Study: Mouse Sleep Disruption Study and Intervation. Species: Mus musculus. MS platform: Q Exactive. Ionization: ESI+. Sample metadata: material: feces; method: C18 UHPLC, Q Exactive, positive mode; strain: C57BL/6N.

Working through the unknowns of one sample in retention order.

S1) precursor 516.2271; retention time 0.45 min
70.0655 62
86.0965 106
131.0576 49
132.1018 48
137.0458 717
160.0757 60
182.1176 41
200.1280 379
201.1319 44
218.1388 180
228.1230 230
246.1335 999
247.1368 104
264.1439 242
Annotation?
Small ions: 86.0965 C5H12N+, 70.0655 C4H8N+. No formula scored well. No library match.

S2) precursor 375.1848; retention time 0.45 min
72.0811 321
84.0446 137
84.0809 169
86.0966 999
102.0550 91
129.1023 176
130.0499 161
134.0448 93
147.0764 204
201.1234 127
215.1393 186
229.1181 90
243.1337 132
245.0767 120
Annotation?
Best ion formula, uncertain: C15H27N4O7+. Estimated probability 0.52.
Peak formulas, by exact mass: 72.0811: C4H10N+; 84.0446: C4H6NO+; 84.0809: C5H10N+; 86.0966: C5H12N+; 102.0550: C4H8NO2+; 129.1023: C6H13N2O+; 130.0499: C5H8NO3+; 134.0448: C4H8NO4+; 147.0764: C5H11N2O3+; 201.1234: C9H17N2O3+; 215.1393: C10H19N2O3+; 229.1181: C10H17N2O4+; 243.1337: C11H19N2O4+; 245.0767: C9H13N2O6+

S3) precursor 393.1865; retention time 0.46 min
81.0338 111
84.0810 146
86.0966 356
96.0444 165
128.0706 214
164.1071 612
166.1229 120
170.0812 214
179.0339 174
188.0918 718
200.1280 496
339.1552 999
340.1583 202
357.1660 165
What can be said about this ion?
Best ion formula, uncertain: C16H29N2O9+. Estimated probability 0.59.
Peak formulas, by exact mass: 81.0338: C5H5O+; 84.0810: C5H10N+; 86.0966: C5H12N+; 96.0444: C5H6NO+; 128.0706: C6H10NO2+; 164.1071: C10H14NO+; 166.1229: C10H16NO+; 170.0812: C8H12NO3+; 179.0339: C9H7O4+; 188.0918: C8H14NO4+; 200.1280: C10H18NO3+; 339.1552: C16H23N2O6+; 357.1660: C16H25N2O7+
Candidates for C16H28N2O9 [M+H]+, with the chance of each: CCCCC(=O)NCC(O)C(O)C1OC(O)(C(=O)O)CC(O)C1NC(C)=O: 0.19; CCC(C)C(=O)NCC(O)C(O)C1OC(O)(C(=O)O)CC(O)C1NC(C)=O: 0.05; not listed: 0.76

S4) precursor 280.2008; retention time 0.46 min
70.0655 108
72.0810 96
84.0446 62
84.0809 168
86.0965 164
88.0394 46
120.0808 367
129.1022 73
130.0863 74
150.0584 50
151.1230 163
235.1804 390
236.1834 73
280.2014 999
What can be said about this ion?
Mass differences fit CH3NO to 235.1804. Small ions: 151.1230 C9H15N2+, 120.0808 C8H10N+, 88.0394 C3H6NO2+, 86.0965 C5H12N+, 84.0809 C5H10N+, 84.0446 C4H6NO+, 72.0810 C4H10N+, 70.0655 C4H8N+. Often a marker: 120.0808 (phenylalanine immonium), 86.0965 (leucine or isoleucine immonium), 84.0809 (lysine or pipecolate immonium); isomers are possible. Candidate ion formulas, none certain: C15H26N3O2+, score 0.18. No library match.

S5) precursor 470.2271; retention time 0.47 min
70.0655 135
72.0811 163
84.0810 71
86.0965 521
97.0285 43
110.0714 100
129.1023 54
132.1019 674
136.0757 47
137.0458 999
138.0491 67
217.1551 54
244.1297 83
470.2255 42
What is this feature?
Small ions: 86.0965 C5H12N+, 84.0810 C5H10N+, 72.0811 C4H10N+, 70.0655 C4H8N+. Often a marker: 86.0965 (leucine or isoleucine immonium); isomers are possible. No formula scored well. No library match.

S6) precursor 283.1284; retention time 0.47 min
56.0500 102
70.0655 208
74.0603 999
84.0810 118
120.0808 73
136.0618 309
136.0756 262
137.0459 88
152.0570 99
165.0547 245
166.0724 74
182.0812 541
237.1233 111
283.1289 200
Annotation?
Likely Thr-Tyr, CC(O)C(N)C(=O)NC(Cc1ccc(O)cc1)C(=O)O or a close isomer (C13H18N2O5, [M+H]+). Class: Carboxylic acids and derivatives. Estimated probability 0.74.
Peak formulas, by exact mass: 56.0500: C3H6N+; 70.0655: C4H8N+; 74.0603: C3H8NO+; 84.0810: C5H10N+; 120.0808: C8H10N+; 136.0756: C8H10NO+; 165.0547: C9H9O3+; 182.0812: C9H12NO3+; 237.1233: C12H17N2O3+; 283.1289: C13H19N2O5+ (precursor)
Candidates for C13H18N2O5 [M+H]+, with the chance of each: Thr-Tyr, CC(O)C(N)C(=O)NC(Cc1ccc(O)cc1)C(=O)O: 0.74; not listed: 0.26

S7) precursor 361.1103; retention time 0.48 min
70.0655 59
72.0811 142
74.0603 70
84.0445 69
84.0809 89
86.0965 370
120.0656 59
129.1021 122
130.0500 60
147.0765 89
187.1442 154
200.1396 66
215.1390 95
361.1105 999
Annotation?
Small ions: 130.0500 C5H8NO3+, 120.0656 C4H10NO3+, 86.0965 C5H12N+, 84.0809 C5H10N+, 84.0445 C4H6NO+, 74.0603 C3H8NO+, 72.0811 C4H10N+, 70.0655 C4H8N+. Often a marker: 86.0965 (leucine or isoleucine immonium), 84.0809 (lysine or pipecolate immonium), 84.0445 (glutamate or glutamine fragment); isomers are possible. No formula scored well. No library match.

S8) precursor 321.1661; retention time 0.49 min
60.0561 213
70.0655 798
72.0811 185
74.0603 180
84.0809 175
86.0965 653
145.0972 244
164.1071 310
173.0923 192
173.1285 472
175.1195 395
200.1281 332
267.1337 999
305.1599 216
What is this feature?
C13H25N2O7+; most likely C13H24N2O7 as [M+H]+. No structure assigned. A better scan would help confirm this. Estimated probability 0.82.
Peak formulas, by exact mass: 70.0655: C4H8N+; 72.0811: C4H10N+; 74.0603: C3H8NO+; 84.0809: C5H10N+; 86.0965: C5H12N+; 145.0972: C6H13N2O2+; 164.1071: C10H14NO+; 173.0923: C7H13N2O3+; 173.1285: C8H17N2O2+; 200.1281: C10H18NO3+; 267.1337: C13H19N2O4+

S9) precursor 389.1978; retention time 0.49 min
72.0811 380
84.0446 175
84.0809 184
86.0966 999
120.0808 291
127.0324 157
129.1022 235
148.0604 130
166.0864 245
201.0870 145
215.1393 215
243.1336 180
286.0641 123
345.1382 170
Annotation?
Small ions: 120.0808 C8H10N+, 86.0966 C5H12N+, 84.0809 C5H10N+, 84.0446 C4H6NO+, 72.0811 C4H10N+. Often a marker: 120.0808 (phenylalanine immonium), 86.0966 (leucine or isoleucine immonium), 84.0809 (lysine or pipecolate immonium); isomers are possible. No formula scored well. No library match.

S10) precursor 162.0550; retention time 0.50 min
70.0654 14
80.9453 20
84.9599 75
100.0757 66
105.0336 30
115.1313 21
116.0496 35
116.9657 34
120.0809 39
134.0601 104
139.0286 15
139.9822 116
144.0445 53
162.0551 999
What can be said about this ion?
C9H8NO2+; most likely C9H7NO2 as [M+H]+. No structure assigned.

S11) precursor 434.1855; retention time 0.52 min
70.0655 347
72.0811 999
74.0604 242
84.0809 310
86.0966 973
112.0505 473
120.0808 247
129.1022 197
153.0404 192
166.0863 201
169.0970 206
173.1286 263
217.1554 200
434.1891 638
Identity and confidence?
Best ion formula, uncertain: C17H32N5O4S2+. A better scan would help confirm this. Estimated probability 0.64.
Peak formulas, by exact mass: 70.0655: C4H8N+; 72.0811: C4H10N+; 74.0604: C3H8NO+; 84.0809: C5H10N+; 86.0966: C5H12N+; 112.0505: C4H6N3O+; 120.0808: C8H10N+; 129.1022: C6H13N2O+; 166.0863: C9H12NO2+; 169.0970: C8H13N2O2+; 173.1286: C8H17N2O2+; 217.1554: C10H21N2O3+; 434.1891: C17H32N5O4S2+ (precursor)

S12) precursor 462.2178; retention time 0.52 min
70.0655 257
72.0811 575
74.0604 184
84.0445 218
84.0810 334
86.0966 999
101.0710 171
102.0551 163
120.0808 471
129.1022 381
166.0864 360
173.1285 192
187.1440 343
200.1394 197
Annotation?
Best ion formula, uncertain: C18H32N5O9+. Estimated probability 0.72.
Peak formulas, by exact mass: 70.0655: C4H8N+; 72.0811: C4H10N+; 74.0604: C3H8NO+; 84.0445: C4H6NO+; 84.0810: C5H10N+; 86.0966: C5H12N+; 101.0710: C4H9N2O+; 102.0551: C4H8NO2+; 120.0808: C8H10N+; 129.1022: C6H13N2O+; 166.0864: C9H12NO2+; 173.1285: C8H17N2O2+; 187.1440: C9H19N2O2+; 200.1394: C9H18N3O2+

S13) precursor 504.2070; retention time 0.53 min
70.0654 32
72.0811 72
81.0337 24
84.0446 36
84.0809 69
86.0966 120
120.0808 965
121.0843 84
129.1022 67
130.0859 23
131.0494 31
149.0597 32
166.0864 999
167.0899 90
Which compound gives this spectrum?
Best ion formula, uncertain: C22H34NO12+. Estimated probability 0.77.
Peak formulas, by exact mass: 72.0811: C4H10N+; 84.0809: C5H10N+; 86.0966: C5H12N+; 120.0808: C8H10N+; 166.0864: C9H12NO2+

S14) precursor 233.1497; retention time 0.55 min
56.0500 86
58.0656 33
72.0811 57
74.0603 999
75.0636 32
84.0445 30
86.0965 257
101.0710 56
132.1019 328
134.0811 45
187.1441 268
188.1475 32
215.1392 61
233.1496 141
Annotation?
C10H21N2O4+; most likely C10H20N2O4 as [M+H]+. No structure assigned. Estimated probability 0.98.
Peak formulas, by exact mass: 56.0500: C3H6N+; 72.0811: C4H10N+; 74.0603: C3H8NO+; 86.0965: C5H12N+; 101.0710: C4H9N2O+; 132.1019: C6H14NO2+; 134.0811: C5H12NO3+; 187.1441: C9H19N2O2+; 215.1392: C10H19N2O3+; 233.1496: C10H21N2O4+ (precursor)
Candidates for C10H20N2O4 [M+H]+, with the chance of each: Threonylleucine, CC(C)CC(NC(=O)C(N)C(C)O)C(=O)O: 0.30; Thr-Ile, CCC(C)C(NC(=O)C(N)C(C)O)C(=O)O: 0.10; not listed: 0.60

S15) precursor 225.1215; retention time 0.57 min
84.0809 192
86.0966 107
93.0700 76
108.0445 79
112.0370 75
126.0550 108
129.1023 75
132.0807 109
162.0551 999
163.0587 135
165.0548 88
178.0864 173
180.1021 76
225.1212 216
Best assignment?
Best ion formula, uncertain: C9H18N2NaO3+. Some main peaks are unassigned, so the spectrum may be mixed.
